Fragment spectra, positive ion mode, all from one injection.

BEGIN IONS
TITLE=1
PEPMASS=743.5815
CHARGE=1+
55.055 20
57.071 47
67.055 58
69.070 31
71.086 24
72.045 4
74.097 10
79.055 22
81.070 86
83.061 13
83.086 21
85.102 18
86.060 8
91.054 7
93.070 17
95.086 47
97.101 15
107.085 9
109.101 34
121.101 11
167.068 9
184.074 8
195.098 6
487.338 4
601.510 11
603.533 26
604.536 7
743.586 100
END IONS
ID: By mass alone: 121.101 C9H13+, 109.101 C8H13+, 107.085 C8H11+, 97.101 C7H13+, 95.086 C7H11+, 93.070 C7H9+, 91.054 C7H7+, 86.060 C4H8NO+, 85.102 C6H13+, 83.086 C6H11+, 83.061 C4H7N2+, 81.070 C6H9+, 79.055 C6H7+, 74.097 C4H12N+, 71.086 C5H11+, 69.070 C5H9+, 67.055 C5H7+, 57.071 C4H9+, 55.055 C4H7+. tR 5.2 min.

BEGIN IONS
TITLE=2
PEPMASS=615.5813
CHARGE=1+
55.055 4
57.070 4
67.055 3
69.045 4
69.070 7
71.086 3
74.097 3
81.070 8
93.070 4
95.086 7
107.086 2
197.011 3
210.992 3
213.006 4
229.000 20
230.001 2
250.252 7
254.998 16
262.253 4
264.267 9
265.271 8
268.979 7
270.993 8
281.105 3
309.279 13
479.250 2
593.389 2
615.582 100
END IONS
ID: By mass alone: 107.086 C8H11+, 95.086 C7H11+, 93.070 C7H9+, 81.070 C6H9+, 74.097 C4H12N+, 71.086 C5H11+, 69.070 C5H9+, 69.045 C3H5N2+, 67.055 C5H7+, 57.070 C4H9+, 55.055 C4H7+. tR 5.2 min.

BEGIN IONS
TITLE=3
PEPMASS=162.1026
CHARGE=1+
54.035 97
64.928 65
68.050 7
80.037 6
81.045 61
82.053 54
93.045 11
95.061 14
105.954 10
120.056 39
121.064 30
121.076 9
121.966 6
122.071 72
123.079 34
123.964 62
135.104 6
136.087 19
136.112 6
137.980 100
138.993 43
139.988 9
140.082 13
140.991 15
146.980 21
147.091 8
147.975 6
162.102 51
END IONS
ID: Best ion formula, uncertain: C9H12N3+. This spectrum alone may not be enough to confirm it. tR 5.2 min.
Fragment ions: 162.102: C9H12N3+ precursor; 136.087: C7H10N3+ (loss of C2H2); 123.079: C6H9N3+•; 122.071: C6H8N3+ (loss of C3H4); 121.076: C7H9N2+ (loss of C2H3N); 121.064: C6H7N3+•; 120.056: C6H6N3+ (loss of C3H6); 95.061: C5H7N2+ (loss of C4H5N); 93.045: C5H5N2+ (loss of C4H7N); 81.045: C4H5N2+ (loss of C5H7N); 68.050: C4H6N+ (loss of C5H6N2); 54.035: C3H4N+ (loss of C6H8N2)

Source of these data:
Mass spectrometer: Q Exactive Plus
Method: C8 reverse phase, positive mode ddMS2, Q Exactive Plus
Run type: standard
Study: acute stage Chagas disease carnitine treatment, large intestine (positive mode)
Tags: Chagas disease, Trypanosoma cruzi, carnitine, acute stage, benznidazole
